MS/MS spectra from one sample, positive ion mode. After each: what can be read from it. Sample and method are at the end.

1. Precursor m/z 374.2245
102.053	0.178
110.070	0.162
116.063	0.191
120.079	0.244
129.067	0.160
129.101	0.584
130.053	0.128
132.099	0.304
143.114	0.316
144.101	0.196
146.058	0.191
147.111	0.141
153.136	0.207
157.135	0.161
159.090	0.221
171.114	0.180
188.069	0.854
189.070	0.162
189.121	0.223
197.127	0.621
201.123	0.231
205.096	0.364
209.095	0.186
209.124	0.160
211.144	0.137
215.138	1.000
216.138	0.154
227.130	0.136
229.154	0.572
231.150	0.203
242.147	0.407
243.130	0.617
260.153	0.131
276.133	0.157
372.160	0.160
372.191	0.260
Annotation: Small ions: 159.090 C10H11N2+, 147.111 C6H15N2O2+, 120.079 C8H10N+, 110.070 C5H8N3+, 102.053 C4H8NO2+. Commonly read as 159.090 (tryptophan immonium), 120.079 (phenylalanine immonium), 110.070 (histidine immonium), though other structures fit. Retention 176 s.

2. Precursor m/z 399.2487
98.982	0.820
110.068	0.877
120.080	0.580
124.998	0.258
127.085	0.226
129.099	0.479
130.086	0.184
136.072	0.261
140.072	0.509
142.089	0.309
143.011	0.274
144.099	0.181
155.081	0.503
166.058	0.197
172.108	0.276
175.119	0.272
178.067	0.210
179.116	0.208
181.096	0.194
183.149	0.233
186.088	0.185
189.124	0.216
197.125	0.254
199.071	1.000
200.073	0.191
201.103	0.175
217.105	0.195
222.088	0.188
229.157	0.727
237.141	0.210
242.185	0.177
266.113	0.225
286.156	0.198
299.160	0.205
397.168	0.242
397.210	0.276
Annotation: Small ions: 130.086 C6H12NO2+, 120.080 C8H10N+. Commonly read as 120.080 (phenylalanine immonium), though other structures fit. Retention 180 s.

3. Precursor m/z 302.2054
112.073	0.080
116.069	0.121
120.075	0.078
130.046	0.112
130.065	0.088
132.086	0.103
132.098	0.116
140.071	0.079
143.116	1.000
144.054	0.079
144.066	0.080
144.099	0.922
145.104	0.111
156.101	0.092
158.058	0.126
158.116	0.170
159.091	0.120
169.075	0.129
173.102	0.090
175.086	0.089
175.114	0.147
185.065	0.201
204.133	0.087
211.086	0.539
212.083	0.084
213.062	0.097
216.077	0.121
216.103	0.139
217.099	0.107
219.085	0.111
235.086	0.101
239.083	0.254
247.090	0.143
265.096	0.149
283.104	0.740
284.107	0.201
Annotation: Tentative composition C14H28N3O4+. This scan alone may not settle the call. Some main peaks are unassigned, so the spectrum may be mixed. Retention 170 s.

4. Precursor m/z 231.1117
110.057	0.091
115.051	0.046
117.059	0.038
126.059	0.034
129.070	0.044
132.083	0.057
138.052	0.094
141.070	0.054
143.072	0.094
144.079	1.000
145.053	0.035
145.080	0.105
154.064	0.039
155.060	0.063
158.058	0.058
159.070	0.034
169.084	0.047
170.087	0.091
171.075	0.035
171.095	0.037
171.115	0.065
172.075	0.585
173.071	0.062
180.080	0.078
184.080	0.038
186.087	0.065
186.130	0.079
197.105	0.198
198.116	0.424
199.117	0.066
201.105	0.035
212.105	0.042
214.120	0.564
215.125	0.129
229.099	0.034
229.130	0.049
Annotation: C13H15N2O2+; most likely C13H14N2O2 as [M+H]+. No structure assigned. Retention 179 s.
Assigned peaks: 144.079: C10H10N+ (C3H5NO2 lost); 155.060: C10H7N2+ (C3H8O2 lost); 158.058: C10H8NO+ (C3H7NO lost); 172.075: C11H10NO+ (C2H5NO lost)

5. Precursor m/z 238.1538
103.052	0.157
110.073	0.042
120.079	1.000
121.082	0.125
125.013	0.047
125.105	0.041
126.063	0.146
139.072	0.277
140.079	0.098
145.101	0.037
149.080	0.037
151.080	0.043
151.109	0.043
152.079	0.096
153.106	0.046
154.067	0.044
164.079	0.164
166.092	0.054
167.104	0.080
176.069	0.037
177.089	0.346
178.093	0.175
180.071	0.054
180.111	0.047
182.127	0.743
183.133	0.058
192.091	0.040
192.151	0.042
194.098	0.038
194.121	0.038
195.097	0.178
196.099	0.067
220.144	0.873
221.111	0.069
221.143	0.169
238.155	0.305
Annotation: C12H20N3O2+; most likely C12H19N3O2 as [M+H]+. No structure assigned. Retention 181 s.
Assigned peaks: 103.052: C8H7+ (C4H13N3O2 lost); 120.079: C8H10N+ (C4H10N2O2 lost); 139.072: C6H9N3O+•; 167.104: C10H15O2+ (C2H5N3 lost); 177.089: C11H13O2+ (CH7N3 lost); 180.111: C9H14N3O+ (C3H6O lost); 182.127: C9H16N3O+ (C3H4O lost); 220.144: C12H18N3O+ (H2O lost); 238.155: C12H20N3O2+ precursor

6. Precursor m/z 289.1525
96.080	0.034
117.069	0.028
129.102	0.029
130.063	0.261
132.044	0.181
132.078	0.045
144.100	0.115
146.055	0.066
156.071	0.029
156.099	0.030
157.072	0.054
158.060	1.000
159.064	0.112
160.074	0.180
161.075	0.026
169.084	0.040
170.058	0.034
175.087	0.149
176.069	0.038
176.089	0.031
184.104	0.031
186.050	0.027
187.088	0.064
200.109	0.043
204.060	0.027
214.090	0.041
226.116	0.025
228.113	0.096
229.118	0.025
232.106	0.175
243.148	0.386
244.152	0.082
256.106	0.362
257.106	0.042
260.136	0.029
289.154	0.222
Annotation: C16H21N2O3+; most likely C16H20N2O3 as [M+H]+. No structure assigned. Retention 171 s.

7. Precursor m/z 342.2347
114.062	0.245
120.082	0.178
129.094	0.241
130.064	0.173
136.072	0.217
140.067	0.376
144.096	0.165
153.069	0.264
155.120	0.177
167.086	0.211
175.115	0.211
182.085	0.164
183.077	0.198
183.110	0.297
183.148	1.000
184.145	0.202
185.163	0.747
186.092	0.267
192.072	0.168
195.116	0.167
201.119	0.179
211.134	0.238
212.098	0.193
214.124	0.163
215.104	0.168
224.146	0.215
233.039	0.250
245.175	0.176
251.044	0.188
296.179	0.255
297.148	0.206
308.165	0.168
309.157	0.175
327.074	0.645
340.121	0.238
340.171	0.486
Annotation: Tentative composition C17H32N3O4+. This scan alone may not settle the call. Retention 178 s.

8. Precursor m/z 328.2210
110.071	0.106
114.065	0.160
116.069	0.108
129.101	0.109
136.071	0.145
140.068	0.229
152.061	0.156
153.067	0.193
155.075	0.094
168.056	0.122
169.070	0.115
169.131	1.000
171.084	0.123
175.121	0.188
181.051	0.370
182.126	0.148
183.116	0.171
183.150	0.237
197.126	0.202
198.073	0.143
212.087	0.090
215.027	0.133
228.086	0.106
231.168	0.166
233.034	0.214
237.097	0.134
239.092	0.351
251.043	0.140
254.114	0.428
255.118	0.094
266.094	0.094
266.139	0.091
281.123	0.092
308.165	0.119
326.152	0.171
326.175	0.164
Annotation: Tentative composition C16H30N3O4+. Retention 155 s.

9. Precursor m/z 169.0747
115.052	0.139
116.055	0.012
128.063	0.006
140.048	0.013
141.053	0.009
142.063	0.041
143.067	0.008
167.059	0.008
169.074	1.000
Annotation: Ion formula C11H9N2+; adduct and structure open. This scan alone may not settle the call. Retention 151 s.

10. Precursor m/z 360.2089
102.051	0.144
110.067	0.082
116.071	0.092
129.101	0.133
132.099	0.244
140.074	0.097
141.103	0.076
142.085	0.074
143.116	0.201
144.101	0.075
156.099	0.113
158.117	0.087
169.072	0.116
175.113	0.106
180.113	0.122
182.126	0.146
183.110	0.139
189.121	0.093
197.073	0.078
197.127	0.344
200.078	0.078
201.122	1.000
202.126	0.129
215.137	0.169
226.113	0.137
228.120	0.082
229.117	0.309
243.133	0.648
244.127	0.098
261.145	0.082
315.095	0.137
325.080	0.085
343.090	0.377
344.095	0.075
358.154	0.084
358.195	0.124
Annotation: Tentative composition C16H30N3O6+. This scan alone may not settle the call. Retention 155 s.
Assigned peaks: 116.071: C5H10NO2+; 129.101: C6H13N2O+; 142.085: C7H12NO2+; 143.116: C7H15N2O+; 144.101: C7H14NO2+; 158.117: C8H16NO2+; 169.072: C8H11NO3+•; 180.113: C11H16O2+•; 182.126: C9H16N3O+ (C7H14O5 lost); 183.110: C9H15N2O2+ (C7H15NO4 lost); 189.121: C8H17N2O3+ (C8H13NO3 lost); 197.127: C10H17N2O2+ (C6H13NO4 lost); 201.122: C9H17N2O3+ (C7H13NO3 lost); 215.137: C10H19N2O3+ (C6H11NO3 lost); 228.120: C11H18NO4+ (C5H12N2O2 lost); 229.117: C10H17N2O4+ (C6H13NO2 lost); 243.133: C14H17N3O+•; 244.127: C10H18N3O4+ (C6H12O2 lost)

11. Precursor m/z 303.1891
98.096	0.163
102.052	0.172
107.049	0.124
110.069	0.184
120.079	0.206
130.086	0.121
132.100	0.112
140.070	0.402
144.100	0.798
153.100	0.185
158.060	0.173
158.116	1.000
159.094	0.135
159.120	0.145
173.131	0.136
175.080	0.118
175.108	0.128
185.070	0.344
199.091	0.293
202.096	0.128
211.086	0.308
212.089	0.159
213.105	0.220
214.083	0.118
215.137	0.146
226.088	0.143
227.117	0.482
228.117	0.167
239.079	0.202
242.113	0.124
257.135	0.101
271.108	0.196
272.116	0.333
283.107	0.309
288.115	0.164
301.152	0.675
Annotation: Ion formula C14H27N2O5+; adduct and structure open. This scan alone may not settle the call. Retention 158 s.

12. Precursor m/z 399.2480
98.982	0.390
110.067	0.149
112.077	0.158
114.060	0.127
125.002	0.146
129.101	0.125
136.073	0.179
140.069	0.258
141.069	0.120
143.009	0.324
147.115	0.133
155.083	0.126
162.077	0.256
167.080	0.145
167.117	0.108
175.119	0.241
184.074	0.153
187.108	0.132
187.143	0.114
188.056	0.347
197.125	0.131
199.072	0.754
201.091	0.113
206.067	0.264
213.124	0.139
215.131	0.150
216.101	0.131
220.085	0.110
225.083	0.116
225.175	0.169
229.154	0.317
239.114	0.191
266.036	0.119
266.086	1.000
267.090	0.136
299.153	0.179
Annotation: Small ions: 167.117 C9H15N2O+, 147.115 C11H15+, 141.069 C11H9+. Formula candidates: C19H32N6NaO2+ (score 0.18, explains 71%). Retention 148 s.

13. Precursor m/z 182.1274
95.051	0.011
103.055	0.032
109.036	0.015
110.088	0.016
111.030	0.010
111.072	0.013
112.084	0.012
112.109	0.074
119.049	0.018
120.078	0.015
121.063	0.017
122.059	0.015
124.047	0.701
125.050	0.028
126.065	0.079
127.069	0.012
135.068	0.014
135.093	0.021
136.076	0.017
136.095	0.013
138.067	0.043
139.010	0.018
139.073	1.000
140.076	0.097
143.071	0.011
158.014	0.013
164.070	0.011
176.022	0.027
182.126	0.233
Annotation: Tentative composition C9H16N3O+. This spectrum alone may not be enough to confirm it. Retention 153 s.
Assigned peaks: 126.065: C5H8N3O+ (C4H8 lost); 139.073: C6H9N3O+•; 182.126: C9H16N3O+ precursor

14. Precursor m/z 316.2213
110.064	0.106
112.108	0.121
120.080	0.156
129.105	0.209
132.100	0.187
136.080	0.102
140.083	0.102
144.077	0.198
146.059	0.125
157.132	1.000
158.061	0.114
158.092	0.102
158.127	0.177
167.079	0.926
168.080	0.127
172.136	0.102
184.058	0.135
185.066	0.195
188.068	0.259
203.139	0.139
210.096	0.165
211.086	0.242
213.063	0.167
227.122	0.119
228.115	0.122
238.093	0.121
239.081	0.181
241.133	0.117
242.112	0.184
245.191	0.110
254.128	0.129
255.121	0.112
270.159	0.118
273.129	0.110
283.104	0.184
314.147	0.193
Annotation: Small ions: 158.127 C7H16N3O+. Formula candidates: C15H30N3O4+ (score 0.11, explains 51%). Retention 175 s.

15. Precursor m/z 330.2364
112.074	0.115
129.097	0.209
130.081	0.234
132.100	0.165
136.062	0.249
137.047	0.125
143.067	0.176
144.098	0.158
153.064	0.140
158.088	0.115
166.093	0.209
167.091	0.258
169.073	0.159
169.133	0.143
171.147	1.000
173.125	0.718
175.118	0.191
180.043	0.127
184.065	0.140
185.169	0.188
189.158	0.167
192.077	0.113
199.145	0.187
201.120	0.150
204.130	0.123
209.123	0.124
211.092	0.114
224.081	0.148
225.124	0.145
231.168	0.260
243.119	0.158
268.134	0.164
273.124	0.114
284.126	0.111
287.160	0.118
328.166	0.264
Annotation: Tentative composition C16H32N3O4+. This scan alone may not settle the call. Retention 166 s.

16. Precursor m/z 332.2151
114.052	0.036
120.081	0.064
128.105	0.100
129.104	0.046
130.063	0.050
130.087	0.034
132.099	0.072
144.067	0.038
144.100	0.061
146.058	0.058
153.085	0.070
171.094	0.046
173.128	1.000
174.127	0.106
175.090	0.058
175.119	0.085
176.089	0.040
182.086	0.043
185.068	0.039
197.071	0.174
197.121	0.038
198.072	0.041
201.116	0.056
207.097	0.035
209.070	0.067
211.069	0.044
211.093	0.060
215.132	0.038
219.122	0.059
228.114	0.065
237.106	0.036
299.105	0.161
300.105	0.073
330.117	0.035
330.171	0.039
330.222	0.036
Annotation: Tentative composition C15H30N3O5+. This scan alone may not settle the call. Retention 176 s.

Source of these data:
Source given for the study: animalia
Acquired on: maXis
Preparation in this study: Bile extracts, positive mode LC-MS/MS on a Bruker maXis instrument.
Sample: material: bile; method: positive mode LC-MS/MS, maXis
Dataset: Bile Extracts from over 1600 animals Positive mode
Keywords: Bile Acids, Animals, Bile Salts
